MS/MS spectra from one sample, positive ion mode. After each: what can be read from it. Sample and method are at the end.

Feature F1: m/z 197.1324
61.9166/22,
69.0700/25 = C5H9+ (C10H8 lost),
73.0286/129,
74.9310/51,
75.0591/24,
79.0544/34 = C6H7+ (C9H10 lost),
81.0700/37 = C6H9+ (C9H8 lost),
93.0699/46 = C7H9+ (C8H8 lost),
95.0858/66 = C7H11+ (C8H6 lost),
107.0854/111 = C8H11+ (C7H6 lost),
113.9636/54,
119.0853/39 = C9H11+ (C6H6 lost),
127.0582/32,
133.1011/106 = C10H13+ (C5H4 lost),
133.9678/66,
135.1169/68,
139.0854/40,
141.0372/32,
144.9657/31,
147.1168/29 = C11H15+ (C4H2 lost),
151.9781/47,
154.9431/32,
155.0864/97 = C12H11+ (C3H6 lost),
156.0930/59 = C12H12+•,
168.8914/28,
169.1008/201 = C13H13+ (C2H4 lost),
179.1066/250,
182.1089/472 = C14H14+•,
197.1326/1000 = C15H17+ (precursor)
Best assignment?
Tentative composition C15H17+. RT = 4.0 min

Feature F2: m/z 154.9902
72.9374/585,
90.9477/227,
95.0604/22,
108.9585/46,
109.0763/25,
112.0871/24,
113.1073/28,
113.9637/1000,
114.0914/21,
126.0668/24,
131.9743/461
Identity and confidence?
Reads as inorganic or metal-containing ion. RT = 4.5 min

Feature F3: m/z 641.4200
93.0700/52 = C7H9+,
95.0854/37,
105.0699/69 = C8H9+,
107.0855/75 = C8H11+,
119.0855/98 = C9H11+,
121.1011/134 = C9H13+,
123.0805/37,
125.0963/37,
131.0854/37,
133.1011/62 = C10H13+,
143.0855/57 = C11H11+,
145.1012/75 = C11H13+,
147.0803/42 = C10H11O+,
149.0962/1000 = C10H13O+,
150.0995/41,
151.0755/43 = C9H11O2+,
157.1012/89 = C12H13+,
159.1168/58 = C12H15+,
161.0959/32,
163.1117/32,
165.0910/98 = C10H13O2+,
169.1013/44 = C13H13+,
171.1168/64 = C13H15+,
173.1329/33,
183.1169/54 = C14H15+,
185.1326/32,
195.1170/36,
197.1325/50 = C15H17+,
203.1430/89 = C14H19O+,
207.1379/34,
209.1331/50 = C16H17+,
215.1431/68 = C15H19O+,
221.1538/118 = C14H21O2+,
223.1485/32,
549.3568/92 = C35H49O5+ (C7H8 lost),
641.4197/75 = C42H57O5+ (precursor)
Best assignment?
Ion formula C42H57O5+; adduct and structure open. RT = 4.7 min.
Structure candidates for C42H58O6 [M+H-H2O]+, most likely first: 0.23 Fucoxanthin, CC(=O)OC1CC(C)(C)C(=C=CC(C)=CC=CC(C)=CC=CC=C(C)C=CC=C(C)C(=O)CC23OC2(C)CC(O)CC3(C)C)C(C)(O)C1 | 0.77 something else

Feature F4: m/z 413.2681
67.0546/221 = C5H7+,
79.0544/133 = C6H7+,
81.0699/414 = C6H9+,
83.0494/271 = C5H7O+,
91.0545/252 = C7H7+,
93.0699/475 = C7H9+,
95.0493/667 = C6H7O+,
95.0856/264 = C7H11+,
105.0699/543 = C8H9+,
107.0856/235 = C8H11+,
109.0650/399 = C7H9O+,
117.0701/339 = C9H9+,
119.0855/406 = C9H11+,
123.0807/272 = C8H11O+,
131.0856/630 = C10H11+,
133.1015/351 = C10H13+,
143.0859/258 = C11H11+,
145.1014/522 = C11H13+,
147.0809/116 = C10H11O+,
147.1169/373 = C11H15+,
151.0757/359 = C9H11O2+,
157.1012/110 = C12H13+,
159.0809/125 = C11H11O+,
159.1171/1000 = C12H15+,
161.0956/532 = C11H13O+,
163.1118/306 = C11H15O+,
167.1435/235 = C11H19O+,
169.1015/355 = C13H13+,
175.1118/335 = C12H15O+,
187.1125/458 = C13H15O+,
201.1298/116,
205.1222/631 = C13H17O2+,
207.1383/276 = C13H19O2+,
215.1098/625,
381.2423/234 = C25H33O3+ (CH4O lost),
413.2686/221 = C26H37O4+ (precursor)
Best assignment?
Tentative composition C26H37O4+. A better scan would help confirm this. RT = 4.3 min

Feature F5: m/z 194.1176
58.0656/162 = C3H8N+ (C8H8O2 lost),
89.0598/37,
107.0493/30 = C7H7O+ (C4H9NO lost),
135.0441/505 = C8H7O2+ (C3H9N lost),
136.0477/17,
146.0964/45 = C10H12N+ (CH4O2 lost),
167.0703/10,
174.1280/23,
194.1175/1000 = C11H16NO2+ (precursor)
What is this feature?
Tentatively (4-carboxyphenyl)methyl-trimethylazanium, C[N+](C)(C)Cc1ccc(C(=O)O)cc1 (C11H16NO2, [M]+). RT = 4.5 min.
Structure candidates for C11H16NO2 [M]+, most likely first: 0.57 (4-carboxyphenyl)methyl-trimethylazanium, C[N+](C)(C)Cc1ccc(C(=O)O)cc1 | 0.06 (3-carboxyphenyl)methyl-trimethylazanium, C[N+](C)(C)Cc1cccc(C(=O)O)c1 | 0.37 something else

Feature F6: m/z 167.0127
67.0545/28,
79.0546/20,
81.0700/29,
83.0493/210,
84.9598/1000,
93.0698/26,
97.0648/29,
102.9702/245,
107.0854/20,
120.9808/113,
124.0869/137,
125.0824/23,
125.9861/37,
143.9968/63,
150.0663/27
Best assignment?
Reads as calcium adduct ion (CaC5H7N2O2+). A better scan would help confirm this. RT = 4.0 min

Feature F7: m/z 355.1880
59.0496/27 = C3H7O+,
66.8842/17,
67.0546/43 = C5H7+,
69.0704/24 = C5H9+,
71.0498/18 = C4H7O+,
73.0287/138 = C3H5O2+,
81.0701/90 = C6H9+,
83.0104/24 = C2H4NaO2+,
89.0598/118,
93.0699/36 = C7H9+,
95.0855/96 = C7H11+,
97.1009/25 = C7H13+,
103.0754/109 = C5H11O2+,
107.0855/32 = C8H11+,
109.1011/77 = C8H13+,
119.0853/22 = C9H11+,
121.1011/27 = C9H13+,
123.1169/21 = C9H15+,
133.0857/45,
139.1278/19,
156.9669/19,
169.1032/21,
177.1130/24,
178.9740/18,
242.8976/19,
245.2257/27,
263.2369/76,
294.1577/25 = C18H23NaO2+•,
295.1664/192 = C18H24NaO2+ (C2H4O2 lost),
297.1455/84 = C17H22NaO3+ (C3H6O lost),
300.2471/23,
303.0515/34,
308.8985/85,
313.1756/24,
355.1886/1000 = C20H28NaO4+ (precursor)
Which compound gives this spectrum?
Ion C20H28NaO4+, likely [M+Na]+ of C20H28O4; structure open. RT = 4.1 min

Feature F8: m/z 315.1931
57.0341/101 = C3H5O+,
57.0705/301 = C4H9+,
64.9201/51,
69.0705/84 = C5H9+,
71.0858/150 = C5H11+,
81.0702/146 = C6H9+,
83.0495/89 = C5H7O+,
93.0699/117 = C7H9+,
95.0855/86 = C7H11+,
105.0693/83 = C8H9+,
107.0856/135 = C8H11+,
123.0803/78 = C8H11O+ (C10H17NaO2 lost),
149.0596/148 = C9H9O2+ (C9H19NaO lost),
282.9841/68,
296.2940/154,
315.1932/1000 = C18H28NaO3+ (precursor)
Best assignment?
Ion C18H28NaO3+, likely [M+Na]+ of C18H28O3; structure open. A better scan would help confirm this. RT = 4.3 min

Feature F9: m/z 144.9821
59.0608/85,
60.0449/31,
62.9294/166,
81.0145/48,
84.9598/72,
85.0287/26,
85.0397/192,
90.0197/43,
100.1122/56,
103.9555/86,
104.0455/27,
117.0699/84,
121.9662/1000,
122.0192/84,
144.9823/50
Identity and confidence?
Formula: undetermined. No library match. RT = 4.0 min

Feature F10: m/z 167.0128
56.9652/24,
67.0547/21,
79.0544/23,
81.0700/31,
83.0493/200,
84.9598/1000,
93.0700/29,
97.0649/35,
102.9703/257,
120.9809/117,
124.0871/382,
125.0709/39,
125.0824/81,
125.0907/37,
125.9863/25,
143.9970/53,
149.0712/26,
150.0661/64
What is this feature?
Reads as calcium adduct ion (CaC5H7N2O2+). RT = 4.5 min

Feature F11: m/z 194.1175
58.0656/176 = C3H8N+ (C8H8O2 lost),
89.0598/27,
95.0493/20,
107.0491/25 = C7H7O+ (C4H9NO lost),
135.0441/553 = C8H7O2+ (C3H9N lost),
136.0475/19,
167.0705/24,
194.1176/1000 = C11H16NO2+ (precursor)
Identity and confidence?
Tentatively (4-carboxyphenyl)methyl-trimethylazanium, C[N+](C)(C)Cc1ccc(C(=O)O)cc1 (C11H16NO2, [M]+). RT = 4.1 min.
Structure candidates for C11H16NO2 [M]+, most likely first: 0.57 (4-carboxyphenyl)methyl-trimethylazanium, C[N+](C)(C)Cc1ccc(C(=O)O)cc1 | 0.06 (3-carboxyphenyl)methyl-trimethylazanium, C[N+](C)(C)Cc1cccc(C(=O)O)c1 | 0.37 something else

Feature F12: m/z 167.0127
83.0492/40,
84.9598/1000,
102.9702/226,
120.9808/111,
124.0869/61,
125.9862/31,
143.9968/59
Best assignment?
Reads as calcium adduct ion (CaC5H7N2O2+). RT = 3.7 min

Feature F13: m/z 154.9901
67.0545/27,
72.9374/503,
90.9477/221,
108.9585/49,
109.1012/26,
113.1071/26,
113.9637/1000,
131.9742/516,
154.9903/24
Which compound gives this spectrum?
Reads as inorganic or metal-containing ion. RT = 4.0 min

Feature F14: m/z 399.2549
57.0703/254 = C4H9+,
67.0546/331 = C5H7+,
71.0861/182 = C5H11+,
73.0288/127 = C3H5O2+,
79.0545/260 = C6H7+,
81.0700/446 = C6H9+,
83.0493/670 = C5H7O+,
87.0441/117 = C4H7O2+,
93.0698/358 = C7H9+,
95.0492/459 = C6H7O+,
95.0854/282 = C7H11+,
97.0647/192 = C6H9O+,
101.0596/121 = C5H9O2+,
105.0698/275 = C8H9+,
107.0857/119 = C8H11+,
109.0649/205 = C7H9O+,
119.0856/444 = C9H11+,
121.1010/246 = C9H13+,
123.0803/120 = C8H11O+,
129.0542/126 = C6H9O3+,
145.1015/121 = C11H13+,
147.1164/267 = C11H15+,
149.1328/256 = C11H17+,
151.0755/554 = C9H11O2+,
163.1119/213 = C11H15O+,
165.1279/248 = C11H17O+,
167.1431/679 = C11H19O+,
173.0951/426,
173.1330/249 = C13H17+,
189.1266/119 = C13H17O+,
199.1145/128,
201.1273/357 = C14H17O+ (C11H18O3 lost),
207.1379/489 = C13H19O2+ (C12H16O2 lost),
215.1101/359,
381.2422/1000 = C25H33O3+ (H2O lost),
382.2456/204
What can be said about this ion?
Ion formula C25H35O4+; adduct and structure open. A better scan would help confirm this. RT = 3.8 min

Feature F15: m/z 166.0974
55.0184/27,
57.0340/72 = C3H5O+ (C5H7N3 lost),
59.0608/43 = C2H7N2+ (C6H5NO lost),
61.0288/48,
69.0338/288 = C4H5O+ (C4H7N3 lost),
71.0493/32,
81.0336/31,
81.0699/36,
83.0493/142 = C5H7O+ (C3H5N3 lost),
83.0605/106 = C4H7N2+ (C4H5NO lost),
84.0443/32,
84.9598/814,
85.0285/116,
95.0490/46 = C6H7O+ (C2H5N3 lost),
99.0440/61,
102.9703/236,
107.0603/90 = C6H7N2+ (C2H5NO lost),
109.0647/33,
111.0441/63,
120.0807/29,
120.9810/70,
124.0870/1000 = C6H10N3+ (C2H2O lost),
125.0708/90 = C6H9N2O+ (C2H3N lost),
125.0820/99,
125.0905/28,
125.9858/28,
129.0544/36,
142.9673/55,
143.9966/47,
147.0655/53,
148.0868/133 = C8H10N3+ (H2O lost),
149.0707/30,
166.0974/438 = C8H12N3O+ (precursor)
Identity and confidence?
Ion C8H12N3O+, likely [M+H]+ of C8H11N3O; structure open. RT = 4.5 min

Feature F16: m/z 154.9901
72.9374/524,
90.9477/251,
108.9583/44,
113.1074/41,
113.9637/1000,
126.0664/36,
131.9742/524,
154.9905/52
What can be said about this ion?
Reads as inorganic or metal-containing ion. RT = 4.6 min

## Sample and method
Source given for the study: environmental samples
MS platform: Q Exactive
Preparation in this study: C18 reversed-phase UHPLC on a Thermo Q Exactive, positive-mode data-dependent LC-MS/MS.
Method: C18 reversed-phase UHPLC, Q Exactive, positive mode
Data set: EMP 500 Metabolomics
Tags: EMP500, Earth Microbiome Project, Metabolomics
